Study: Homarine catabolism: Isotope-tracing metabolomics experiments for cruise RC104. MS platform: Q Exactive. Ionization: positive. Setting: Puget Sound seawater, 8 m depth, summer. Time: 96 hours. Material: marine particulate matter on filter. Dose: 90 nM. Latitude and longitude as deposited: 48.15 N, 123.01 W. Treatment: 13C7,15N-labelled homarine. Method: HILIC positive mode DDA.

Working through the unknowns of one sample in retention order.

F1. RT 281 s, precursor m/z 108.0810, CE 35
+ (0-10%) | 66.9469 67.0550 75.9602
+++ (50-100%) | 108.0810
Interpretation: Best ion formula, uncertain: C7H10N+.

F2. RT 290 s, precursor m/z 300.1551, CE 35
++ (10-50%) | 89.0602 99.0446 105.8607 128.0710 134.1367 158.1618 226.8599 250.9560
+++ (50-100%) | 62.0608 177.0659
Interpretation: Best ion formula, uncertain: C13H22N3O5+. Another ion of the same compound would help confirm this. The spectrum may be mixed.
Assigned peaks: 62.0608 = C2H8NO+; 89.0602 = C4H9O2+; 99.0446 = C5H7O2+; 128.0710 = C6H10NO2+ (loss of C7H12N2O3)

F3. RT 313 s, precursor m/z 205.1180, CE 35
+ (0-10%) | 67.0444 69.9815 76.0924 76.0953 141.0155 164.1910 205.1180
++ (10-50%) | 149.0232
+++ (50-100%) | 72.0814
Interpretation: Best ion formula, uncertain: C8H17N2O4+.
Assigned peaks: 72.0814 = C4H10N+ (loss of C4H7NO4); 205.1180 = C8H17N2O4+ precursor

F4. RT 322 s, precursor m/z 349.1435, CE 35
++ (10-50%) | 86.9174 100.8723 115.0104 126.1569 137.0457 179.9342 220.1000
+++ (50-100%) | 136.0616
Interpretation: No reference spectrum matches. No formula scored well. Fragments with one fitting formula: 137.0457 C5H5N4O+, 136.0616 C5H6N5+. Commonly read as 136.0616 (protonated adenine), though other structures fit.

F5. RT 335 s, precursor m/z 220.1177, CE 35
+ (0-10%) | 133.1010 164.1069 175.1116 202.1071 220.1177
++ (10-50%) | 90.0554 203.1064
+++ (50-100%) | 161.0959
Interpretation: Best ion formula, uncertain: C9H18NO5+. This spectrum alone may not be enough to confirm it. Some main peaks are unassigned, so the spectrum may be mixed. The spectrum may be mixed.

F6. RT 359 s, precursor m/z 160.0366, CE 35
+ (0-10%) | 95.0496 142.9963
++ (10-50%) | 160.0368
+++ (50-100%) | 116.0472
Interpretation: Likely phenylcarbamic acid, O=C(O)Nc1ccccc1 (C7H7NO2, [M+Na]+).
Candidates for C7H7NO2 [M+Na]+, with the chance of each: phenylcarbamic acid, O=C(O)Nc1ccccc1 71%; other 29%
Assigned peaks: 95.0496 = C6H7O+ (loss of CNNaO); 116.0472 = C6H7NNa+ (loss of CO2); 160.0368 = C7H7NNaO2+ precursor

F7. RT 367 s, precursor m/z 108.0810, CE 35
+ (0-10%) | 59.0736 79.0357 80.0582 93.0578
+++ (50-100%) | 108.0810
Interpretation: Best ion formula, uncertain: C7H10N+. May be an in-source fragment.

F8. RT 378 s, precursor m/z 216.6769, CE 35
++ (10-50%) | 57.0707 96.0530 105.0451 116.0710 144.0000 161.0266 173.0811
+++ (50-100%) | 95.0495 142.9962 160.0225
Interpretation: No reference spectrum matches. No formula scored well.

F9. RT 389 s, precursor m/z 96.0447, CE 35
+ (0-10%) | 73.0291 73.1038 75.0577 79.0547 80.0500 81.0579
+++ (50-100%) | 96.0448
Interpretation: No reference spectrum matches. No formula scored well. Fragments with one fitting formula: 80.0500 C5H6N+.

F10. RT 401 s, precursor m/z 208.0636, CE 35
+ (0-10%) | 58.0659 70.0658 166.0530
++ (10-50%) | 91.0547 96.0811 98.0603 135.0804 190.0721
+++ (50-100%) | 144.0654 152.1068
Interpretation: [M+H]+ of C7H13NO4S; best candidate, uncertain: N-Acetylmethionine sulfoxide, CC(=O)NC(CCS(C)=O)C(=O)O. The spectrum may be mixed.
Candidates for C7H13NO4S [M+H]+, with the chance of each: N-Acetylmethionine sulfoxide, CC(=O)NC(CCS(C)=O)C(=O)O 50%; other 50%
Assigned peaks: 58.0659 = C3H8N+ (loss of C4H6O4S); 70.0658 = C4H8N+ (loss of C3H6O4S); 91.0547 = C7H7+ (loss of H7NO4S); 96.0811 = C6H10N+ (loss of CH4O4S); 98.0603 = C5H8NO+ (loss of C2H6O3S); 144.0654 = C6H10NO3+ (loss of CH4OS); 166.0530 = C5H12NO3S+ (loss of C2H2O)

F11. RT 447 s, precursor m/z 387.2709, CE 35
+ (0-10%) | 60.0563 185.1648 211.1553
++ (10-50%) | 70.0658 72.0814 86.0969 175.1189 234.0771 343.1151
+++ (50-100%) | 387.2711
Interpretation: C17H35N6O4+; most likely C17H34N6O4 as [M+H]+. No structure assigned.
Candidates for C17H34N6O4 [M+H]+, with the chance of each: isoleucylvalylarginine, CCC(C)C(N)C(=O)NC(C(=O)NC(CCCN=C(N)N)C(=O)O)C(C)C 22%; valylleucylarginine, CC(C)CC(NC(=O)C(N)C(C)C)C(=O)NC(CCCN=C(N)N)C(=O)O 15%; VIR, CCC(C)C(NC(=O)C(N)C(C)C)C(=O)NC(CCCN=C(N)N)C(=O)O 7%; leucylvalylarginine, CC(C)CC(N)C(=O)NC(C(=O)NC(CCCNC(=N)N)C(=O)O)C(C)C 5%; other 51%
Assigned peaks: 70.0658 = C4H8N+; 72.0814 = C4H10N+; 86.0969 = C5H12N+; 175.1189 = C6H15N4O2+; 185.1648 = C10H21N2O+; 211.1553 = C10H19N4O+ (loss of C7H16N2O3); 387.2711 = C17H35N6O4+ precursor

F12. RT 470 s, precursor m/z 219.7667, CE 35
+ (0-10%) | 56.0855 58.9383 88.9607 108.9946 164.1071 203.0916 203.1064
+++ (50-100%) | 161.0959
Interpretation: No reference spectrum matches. No formula scored well.

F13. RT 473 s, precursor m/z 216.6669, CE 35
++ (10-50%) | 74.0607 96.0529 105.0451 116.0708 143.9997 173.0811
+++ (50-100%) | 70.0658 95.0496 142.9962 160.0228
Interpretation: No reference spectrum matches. No formula scored well.

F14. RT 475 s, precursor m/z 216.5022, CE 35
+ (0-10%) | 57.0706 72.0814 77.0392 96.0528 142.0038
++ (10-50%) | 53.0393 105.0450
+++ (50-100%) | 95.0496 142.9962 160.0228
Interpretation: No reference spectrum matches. No formula scored well.

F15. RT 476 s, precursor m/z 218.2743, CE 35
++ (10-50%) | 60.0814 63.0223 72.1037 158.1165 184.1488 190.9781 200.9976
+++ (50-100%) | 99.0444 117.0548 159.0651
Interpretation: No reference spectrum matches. No formula scored well.
